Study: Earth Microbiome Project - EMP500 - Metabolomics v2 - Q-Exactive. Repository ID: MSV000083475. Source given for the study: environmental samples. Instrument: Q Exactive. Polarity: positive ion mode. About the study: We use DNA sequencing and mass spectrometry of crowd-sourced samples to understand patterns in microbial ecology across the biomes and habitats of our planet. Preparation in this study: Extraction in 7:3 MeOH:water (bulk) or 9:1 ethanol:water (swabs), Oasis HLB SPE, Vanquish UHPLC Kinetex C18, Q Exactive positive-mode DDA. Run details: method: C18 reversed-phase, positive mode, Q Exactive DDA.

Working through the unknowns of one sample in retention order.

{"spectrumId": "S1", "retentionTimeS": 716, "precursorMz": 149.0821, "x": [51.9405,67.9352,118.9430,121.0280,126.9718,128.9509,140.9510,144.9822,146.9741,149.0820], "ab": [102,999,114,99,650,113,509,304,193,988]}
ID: Reads as inorganic or metal-containing ion. Estimated probability 0.80.

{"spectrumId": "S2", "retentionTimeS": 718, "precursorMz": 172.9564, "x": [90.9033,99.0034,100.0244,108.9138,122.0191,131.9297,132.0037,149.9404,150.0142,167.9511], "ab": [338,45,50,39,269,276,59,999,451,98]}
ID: Reads as iron adduct ion (FeC4H6N2Cl+). Estimated probability 0.97.

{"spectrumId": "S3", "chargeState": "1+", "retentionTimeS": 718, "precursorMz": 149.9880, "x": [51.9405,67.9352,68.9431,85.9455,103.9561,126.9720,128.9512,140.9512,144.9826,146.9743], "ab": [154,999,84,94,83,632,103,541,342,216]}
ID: Reads as inorganic or metal-containing ion. Estimated probability 0.80.

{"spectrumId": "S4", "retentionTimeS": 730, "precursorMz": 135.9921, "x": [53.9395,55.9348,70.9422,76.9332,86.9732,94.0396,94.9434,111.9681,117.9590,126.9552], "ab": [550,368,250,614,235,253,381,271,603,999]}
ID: Reads as inorganic or metal-containing ion. Estimated probability 0.80.

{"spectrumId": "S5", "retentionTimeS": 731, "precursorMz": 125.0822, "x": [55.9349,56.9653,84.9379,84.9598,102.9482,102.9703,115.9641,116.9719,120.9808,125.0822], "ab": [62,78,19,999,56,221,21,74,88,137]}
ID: Reads as inorganic or metal-containing ion. Estimated probability 0.80.

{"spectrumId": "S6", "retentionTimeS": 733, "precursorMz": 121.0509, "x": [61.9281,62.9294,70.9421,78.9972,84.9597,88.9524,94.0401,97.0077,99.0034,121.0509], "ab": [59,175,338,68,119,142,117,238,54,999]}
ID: Best ion formula, uncertain: C5H5N4+.
